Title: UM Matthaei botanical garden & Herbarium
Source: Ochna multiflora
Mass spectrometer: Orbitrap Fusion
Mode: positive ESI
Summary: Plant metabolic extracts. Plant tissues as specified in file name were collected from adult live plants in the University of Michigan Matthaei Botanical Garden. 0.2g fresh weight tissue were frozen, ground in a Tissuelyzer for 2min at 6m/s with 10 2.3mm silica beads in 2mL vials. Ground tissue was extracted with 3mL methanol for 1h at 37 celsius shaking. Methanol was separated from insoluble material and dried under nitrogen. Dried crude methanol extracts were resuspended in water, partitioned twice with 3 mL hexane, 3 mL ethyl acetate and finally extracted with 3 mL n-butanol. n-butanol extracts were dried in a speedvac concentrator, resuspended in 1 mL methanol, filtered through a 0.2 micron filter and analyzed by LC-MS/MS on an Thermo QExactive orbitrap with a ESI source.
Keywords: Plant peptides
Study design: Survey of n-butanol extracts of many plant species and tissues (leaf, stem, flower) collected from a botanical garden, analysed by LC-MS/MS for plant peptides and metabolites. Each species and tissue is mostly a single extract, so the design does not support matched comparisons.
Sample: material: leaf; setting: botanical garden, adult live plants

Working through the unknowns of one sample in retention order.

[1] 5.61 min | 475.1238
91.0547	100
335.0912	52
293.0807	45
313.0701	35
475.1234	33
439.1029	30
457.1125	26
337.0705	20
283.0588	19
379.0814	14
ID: Best ion formula, uncertain: C23H23O11+. Estimated probability 0.83.
Annotated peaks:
- 475.1234 precursor
- 457.1125 C23H21O10+ loss of H2O
- 439.1029 C23H19O9+ loss of 2 H2O
- 379.0814 C21H15O7+ loss of C2H8O4
- 337.0705 C19H13O6+ loss of C4H10O5
- 335.0912 C20H15O5+ loss of C3H8O6
- 313.0701 C17H13O6+ loss of C6H10O5
- 293.0807 C18H13O4+ loss of C5H10O7
- 91.0547 C7H7+

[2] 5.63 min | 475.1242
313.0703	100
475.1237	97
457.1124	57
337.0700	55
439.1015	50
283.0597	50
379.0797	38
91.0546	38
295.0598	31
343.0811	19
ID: [M+H]+ of C23H22O11; a weak lead is CC(=O)OCC1OC(c2c(O)cc(O)c3c(=O)cc(-c4ccc(O)cc4)oc23)C(O)C(O)C1O or something close to it. Estimated probability 0.51.
Chance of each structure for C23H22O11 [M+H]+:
- 13% CC(=O)OCC1OC(c2c(O)cc(O)c3c(=O)cc(-c4ccc(O)cc4)oc23)C(O)C(O)C1O
- 87% not listed
Annotated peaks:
- 475.1237 precursor
- 457.1124 C23H21O10+ loss of H2O
- 439.1015 C23H19O9+ loss of 2 H2O
- 343.0811 C18H15O7+ loss of C5H8O4
- 337.0700 C19H13O6+ loss of C4H10O5
- 313.0703 C17H13O6+ loss of C6H10O5
- 295.0598 C17H11O5+ loss of C6H12O6
- 283.0597 C16H11O5+ loss of C7H12O6
- 91.0546 C7H7+

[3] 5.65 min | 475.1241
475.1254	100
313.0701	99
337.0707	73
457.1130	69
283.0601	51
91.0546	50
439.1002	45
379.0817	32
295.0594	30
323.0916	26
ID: [M+H]+ of C23H22O11; a weak lead is CC(=O)OCC1OC(c2c(O)cc(O)c3c(=O)cc(-c4ccc(O)cc4)oc23)C(O)C(O)C1O or something close to it. Estimated probability 0.51.
Chance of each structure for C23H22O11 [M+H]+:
- 13% CC(=O)OCC1OC(c2c(O)cc(O)c3c(=O)cc(-c4ccc(O)cc4)oc23)C(O)C(O)C1O
- 87% not listed
Annotated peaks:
- 475.1254 precursor
- 457.1130 C23H21O10+ loss of H2O
- 379.0817 C21H15O7+ loss of C2H8O4
- 337.0707 C19H13O6+ loss of C4H10O5
- 323.0916 C19H15O5+ loss of C4H8O6
- 313.0701 C17H13O6+ loss of C6H10O5
- 283.0601 C16H11O5+ loss of C7H12O6
- 91.0546 C7H7+

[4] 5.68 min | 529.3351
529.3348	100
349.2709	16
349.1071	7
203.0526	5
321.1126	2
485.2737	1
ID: Best ion formula, uncertain: C26H50NaO9+. Estimated probability 0.81.
Annotated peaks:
- 529.3348 precursor
- 349.2709 C20H38NaO3+ loss of C6H12O6
- 203.0526 C6H12NaO6+

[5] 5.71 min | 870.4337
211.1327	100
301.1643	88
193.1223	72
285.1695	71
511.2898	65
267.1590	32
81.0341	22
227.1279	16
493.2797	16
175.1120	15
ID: Best ion formula, uncertain: C39H68NO20+.
Annotated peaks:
- 511.2898 C27H43O9+
- 493.2797 C27H41O8+
- 301.1643 C15H25O6+
- 285.1695 C15H25O5+
- 267.1590 C15H23O4+
- 227.1279 C12H19O4+
- 211.1327 C12H19O3+
- 193.1223 C12H17O2+
- 175.1120 C12H15O+
- 81.0341 C5H5O+

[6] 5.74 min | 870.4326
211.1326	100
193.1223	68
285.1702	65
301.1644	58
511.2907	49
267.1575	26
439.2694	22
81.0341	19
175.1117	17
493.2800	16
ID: Best ion formula, uncertain: C39H68NO20+. Estimated probability 0.59.
Annotated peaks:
- 511.2907 C27H43O9+
- 493.2800 C27H41O8+
- 439.2694 C24H39O7+
- 301.1644 C15H25O6+
- 285.1702 C15H25O5+
- 211.1326 C12H19O3+
- 193.1223 C12H17O2+
- 175.1117 C12H15O+
- 81.0341 C5H5O+

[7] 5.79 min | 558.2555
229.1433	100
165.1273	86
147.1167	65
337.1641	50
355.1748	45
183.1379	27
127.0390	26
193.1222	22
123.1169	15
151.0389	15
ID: Candidate ion formulas, none certain: C26H40NO12+ (97% of fragment height); C27H44NO7S2+ (100% of fragment height). Top candidate: [M+NH4]+ of C26H36O12. If C26H40NO12+: fragment formulas: 355.1748 C18H27O7+, 337.1641 C18H25O6+, 229.1433 C12H21O4+, 193.1222 C12H17O2+, 183.1379 C11H19O2+, 165.1273 C11H17O+, 151.0389 C8H7O3+, 147.1167 C11H15+, 127.0390 C6H7O3+, 123.1169 C9H15+. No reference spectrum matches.

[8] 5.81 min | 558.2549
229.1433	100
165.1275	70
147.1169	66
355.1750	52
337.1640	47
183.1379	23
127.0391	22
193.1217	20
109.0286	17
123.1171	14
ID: Best ion formula, uncertain: C26H40NO12+. Another ion of the same compound would help confirm this. Estimated probability 0.73.
Annotated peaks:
- 355.1750 C18H27O7+
- 337.1640 C18H25O6+
- 229.1433 C12H21O4+
- 183.1379 C11H19O2+
- 165.1275 C11H17O+
- 147.1169 C11H15+
- 127.0391 C6H7O3+
- 123.1171 C9H15+
- 109.0286 C6H5O2+

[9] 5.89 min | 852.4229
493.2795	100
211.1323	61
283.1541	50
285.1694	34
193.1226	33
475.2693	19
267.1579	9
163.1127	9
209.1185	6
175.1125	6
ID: Likely formula C39H62O19 ([M+NH4]+, ion C39H66NO19+). Estimated probability 0.71.
Annotated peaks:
- 493.2795 C27H41O8+
- 475.2693 C27H39O7+
- 285.1694 C15H25O5+
- 283.1541 C15H23O5+
- 209.1185 C12H17O3+
- 193.1226 C12H17O2+
- 175.1125 C12H15O+
- 163.1127 C11H15O+

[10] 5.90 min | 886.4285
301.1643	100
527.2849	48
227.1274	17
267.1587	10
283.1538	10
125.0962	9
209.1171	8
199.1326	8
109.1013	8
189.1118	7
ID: Fragments with one fitting formula: 125.0962 C8H13O+, 109.1013 C8H13+. Formula: undetermined. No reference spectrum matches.

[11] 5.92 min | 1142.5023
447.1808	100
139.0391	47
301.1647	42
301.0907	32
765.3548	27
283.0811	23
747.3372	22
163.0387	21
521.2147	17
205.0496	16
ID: Best ion formula, uncertain: C52H81NNaO25+. Another ion of the same compound would help confirm this. Estimated probability 0.72.
Annotated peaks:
- 447.1808 C27H27O6+
- 301.1647 C15H25O6+
- 301.0907 C11H18NaO8+
- 283.0811 C13H15O7+
- 205.0496 C11H9O4+
- 163.0387 C9H7O3+
- 139.0391 C7H7O3+

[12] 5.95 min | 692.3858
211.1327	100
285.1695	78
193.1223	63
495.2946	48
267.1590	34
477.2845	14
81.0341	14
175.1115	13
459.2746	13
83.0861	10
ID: Probably MGDG 24:4;O4, C33H54O14, as [M+NH4]+. Estimated probability 0.73.
Annotated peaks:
- 495.2946 C27H43O8+ loss of C6H15NO6
- 285.1695 C15H25O5+
- 267.1590 C15H23O4+
- 211.1327 C12H19O3+
- 193.1223 C12H17O2+
- 175.1115 C12H15O+
- 83.0861 C6H11+
- 81.0341 C5H5O+

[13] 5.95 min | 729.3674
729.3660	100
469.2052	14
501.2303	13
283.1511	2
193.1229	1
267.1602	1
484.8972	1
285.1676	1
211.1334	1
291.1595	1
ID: Candidate ion formulas, none certain: C34H58NaO15+ (85% of fragment height). Top candidate: [M+Na]+ of C34H58O15. If C34H58NaO15+: fragments: 501.2303 C22H38NaO11+, 469.2052 C21H34NaO10+, 291.1595 C17H23O4+, 285.1676 C13H26NaO5+, 283.1511 C13H24NaO5+, 267.1602 C15H23O4+, 211.1334 C12H19O3+, 193.1229 C12H17O2+. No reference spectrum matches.

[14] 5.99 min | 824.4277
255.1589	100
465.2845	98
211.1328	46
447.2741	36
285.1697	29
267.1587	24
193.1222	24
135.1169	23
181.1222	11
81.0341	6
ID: Best ion formula, uncertain: C38H66NO18+. Estimated probability 0.51.
Annotated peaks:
- 465.2845 C26H41O7+
- 447.2741 C26H39O6+
- 285.1697 C15H25O5+
- 267.1587 C15H23O4+
- 255.1589 C14H23O4+
- 211.1328 C12H19O3+
- 193.1222 C12H17O2+
- 181.1222 C11H17O2+
- 135.1169 C10H15+
- 81.0341 C5H5O+

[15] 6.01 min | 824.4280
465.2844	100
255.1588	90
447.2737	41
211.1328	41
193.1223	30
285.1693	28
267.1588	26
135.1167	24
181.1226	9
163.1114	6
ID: Best ion formula, uncertain: C38H66NO18+. Estimated probability 0.51.
Annotated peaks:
- 465.2844 C26H41O7+
- 447.2737 C26H39O6+
- 285.1693 C15H25O5+
- 267.1588 C15H23O4+
- 255.1588 C14H23O4+
- 211.1328 C12H19O3+
- 193.1223 C12H17O2+
- 181.1226 C11H17O2+
- 163.1114 C11H15O+
- 135.1167 C10H15+

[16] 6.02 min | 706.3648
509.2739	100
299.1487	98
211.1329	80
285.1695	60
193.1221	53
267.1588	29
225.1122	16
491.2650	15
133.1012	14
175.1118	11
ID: A weak lead: MGDG 24:5;O5, C33H52O15, [M+NH4]+. Estimated probability 0.65.
Annotated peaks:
- 509.2739 C27H41O9+ loss of C6H15NO6
- 299.1487 C15H23O6+
- 285.1695 C15H25O5+
- 267.1588 C15H23O4+
- 225.1122 C12H17O4+
- 211.1329 C12H19O3+
- 193.1221 C12H17O2+
- 175.1118 C12H15O+
- 133.1012 C10H13+

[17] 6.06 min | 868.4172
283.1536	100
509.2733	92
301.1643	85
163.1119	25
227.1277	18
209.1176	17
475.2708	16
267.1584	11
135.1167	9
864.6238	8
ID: Best ion formula, uncertain: C39H66NO20+.
Annotated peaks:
- 475.2708 C27H39O7+
- 301.1643 C15H25O6+
- 283.1536 C15H23O5+
- 227.1277 C12H19O4+
- 209.1176 C12H17O3+
- 163.1119 C11H15O+
- 135.1167 C10H15+

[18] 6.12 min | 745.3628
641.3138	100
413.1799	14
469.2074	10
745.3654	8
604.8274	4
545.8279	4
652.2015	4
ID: Candidate ion formulas, none certain: C34H58NaO16+ (74% of fragment height). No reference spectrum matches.

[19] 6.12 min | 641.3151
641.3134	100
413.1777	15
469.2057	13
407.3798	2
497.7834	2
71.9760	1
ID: Likely formula C30H50O13 ([M+Na]+, ion C30H50NaO13+). This scan alone may not settle the call. Estimated probability 0.72.
Annotated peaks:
- 641.3134 precursor
- 469.2057 C21H34NaO10+ loss of C9H16O3
- 413.1777 C18H30NaO9+

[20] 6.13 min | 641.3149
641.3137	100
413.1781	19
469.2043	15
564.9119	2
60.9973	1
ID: Likely formula C30H50O13 ([M+Na]+, ion C30H50NaO13+). This scan alone may not settle the call. Estimated probability 0.72.
Annotated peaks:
- 641.3137 precursor
- 469.2043 C21H34NaO10+ loss of C9H16O3
- 413.1781 C18H30NaO9+

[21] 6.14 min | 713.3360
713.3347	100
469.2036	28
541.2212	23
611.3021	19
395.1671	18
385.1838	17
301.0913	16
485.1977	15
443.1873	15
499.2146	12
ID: Likely formula C33H54O15 ([M+Na]+, ion C33H54NaO15+). Another ion of the same compound would help confirm this. Estimated probability 0.82.
Annotated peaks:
- 713.3347 precursor
- 499.2146 C22H36NaO11+
- 469.2036 C21H34NaO10+
- 395.1671 C18H28NaO8+
- 385.1838 C17H30NaO8+

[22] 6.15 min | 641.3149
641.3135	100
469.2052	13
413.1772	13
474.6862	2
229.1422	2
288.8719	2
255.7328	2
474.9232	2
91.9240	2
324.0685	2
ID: Best ion formula, uncertain: C30H50NaO13+. This scan alone may not settle the call.

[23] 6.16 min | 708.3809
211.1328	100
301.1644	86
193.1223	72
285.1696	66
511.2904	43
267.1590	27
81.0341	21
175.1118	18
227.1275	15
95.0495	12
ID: Likely formula C33H54O15 ([M+NH4]+, ion C33H58NO15+). Estimated probability 0.87.
Annotated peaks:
- 511.2904 C27H43O9+ loss of C6H15NO6
- 301.1644 C15H25O6+
- 285.1696 C15H25O5+
- 267.1590 C15H23O4+
- 227.1275 C12H19O4+
- 211.1328 C12H19O3+
- 193.1223 C12H17O2+
- 175.1118 C12H15O+
- 95.0495 C6H7O+
- 81.0341 C5H5O+

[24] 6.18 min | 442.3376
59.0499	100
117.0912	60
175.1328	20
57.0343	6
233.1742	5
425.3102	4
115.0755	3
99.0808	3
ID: [M+NH4]+ of C21H44O8, probably PPG (7), CC(O)COC(C)COC(C)COC(C)COC(C)COC(C)COC(C)CO. Class: Organooxygen compounds. Estimated probability 0.86.
Chance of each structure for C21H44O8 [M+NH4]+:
- 86% PPG (7), CC(O)COC(C)COC(C)COC(C)COC(C)COC(C)COC(C)CO
- 3% CC(O)COCC(C)OCC(C)OCC(C)OCC(C)OCC(C)OCC(C)O
- 11% not listed
Annotated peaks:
- 425.3102 C21H45O8+ loss of NH3
- 175.1328 C9H19O3+
- 117.0912 C6H13O2+
- 59.0499 C3H7O+
- 57.0343 C3H5O+

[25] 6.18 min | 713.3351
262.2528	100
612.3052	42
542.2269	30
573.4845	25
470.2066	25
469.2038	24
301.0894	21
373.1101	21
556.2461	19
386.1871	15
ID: Best ion formula, uncertain: C33H54NaO15+. Another ion of the same compound would help confirm this. Much of the strong signal is not assigned to this ion.

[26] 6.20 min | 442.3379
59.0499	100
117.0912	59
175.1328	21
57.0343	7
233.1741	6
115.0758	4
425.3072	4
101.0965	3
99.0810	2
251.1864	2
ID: [M+NH4]+ of C21H44O8, probably PPG (7), CC(O)COC(C)COC(C)COC(C)COC(C)COC(C)COC(C)CO. Class: Organooxygen compounds. Estimated probability 0.86.
Chance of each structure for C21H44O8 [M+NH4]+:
- 86% PPG (7), CC(O)COC(C)COC(C)COC(C)COC(C)COC(C)COC(C)CO
- 3% CC(O)COCC(C)OCC(C)OCC(C)OCC(C)OCC(C)OCC(C)O
- 11% not listed
Annotated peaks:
- 175.1328 C9H19O3+
- 117.0912 C6H13O2+
- 59.0499 C3H7O+
- 57.0343 C3H5O+

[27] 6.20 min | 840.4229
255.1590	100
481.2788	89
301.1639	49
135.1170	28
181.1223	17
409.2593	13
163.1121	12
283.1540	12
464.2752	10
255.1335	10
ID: Fragments with one fitting formula: 163.1121 C11H15O+, 135.1170 C10H15+. Formula: undetermined. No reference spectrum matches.

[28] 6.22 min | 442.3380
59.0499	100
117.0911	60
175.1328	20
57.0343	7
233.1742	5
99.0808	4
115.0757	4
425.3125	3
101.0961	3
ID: [M+NH4]+ of C21H44O8, probably PPG (7), CC(O)COC(C)COC(C)COC(C)COC(C)COC(C)COC(C)CO. Class: Organooxygen compounds. Estimated probability 0.86.
Chance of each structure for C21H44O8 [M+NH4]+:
- 86% PPG (7), CC(O)COC(C)COC(C)COC(C)COC(C)COC(C)COC(C)CO
- 3% CC(O)COCC(C)OCC(C)OCC(C)OCC(C)OCC(C)OCC(C)O
- 11% not listed
Annotated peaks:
- 175.1328 C9H19O3+
- 117.0911 C6H13O2+
- 99.0808 C6H11O+
- 59.0499 C3H7O+
- 57.0343 C3H5O+

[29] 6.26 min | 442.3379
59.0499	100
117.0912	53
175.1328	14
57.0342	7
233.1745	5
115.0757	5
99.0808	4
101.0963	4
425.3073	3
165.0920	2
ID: [M+NH4]+ of C21H44O8, probably PPG (7), CC(O)COC(C)COC(C)COC(C)COC(C)COC(C)COC(C)CO. Class: Organooxygen compounds. Estimated probability 0.86.
Chance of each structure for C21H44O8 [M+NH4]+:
- 86% PPG (7), CC(O)COC(C)COC(C)COC(C)COC(C)COC(C)COC(C)CO
- 3% CC(O)COCC(C)OCC(C)OCC(C)OCC(C)OCC(C)OCC(C)O
- 11% not listed
Annotated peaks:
- 233.1745 C12H25O4+
- 175.1328 C9H19O3+
- 117.0912 C6H13O2+
- 115.0757 C6H11O2+
- 101.0963 C6H13O+
- 99.0808 C6H11O+
- 59.0499 C3H7O+
- 57.0342 C3H5O+

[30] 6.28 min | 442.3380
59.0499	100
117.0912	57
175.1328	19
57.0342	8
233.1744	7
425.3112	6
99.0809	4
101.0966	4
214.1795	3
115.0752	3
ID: [M+NH4]+ of C21H44O8, probably PPG (7), CC(O)COC(C)COC(C)COC(C)COC(C)COC(C)COC(C)CO. Class: Organooxygen compounds. Estimated probability 0.86.
Chance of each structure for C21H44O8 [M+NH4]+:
- 86% PPG (7), CC(O)COC(C)COC(C)COC(C)COC(C)COC(C)COC(C)CO
- 3% CC(O)COCC(C)OCC(C)OCC(C)OCC(C)OCC(C)OCC(C)O
- 11% not listed
Annotated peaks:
- 425.3112 C21H45O8+ loss of NH3
- 233.1744 C12H25O4+
- 175.1328 C9H19O3+
- 117.0912 C6H13O2+
- 99.0809 C6H11O+
- 59.0499 C3H7O+
- 57.0342 C3H5O+
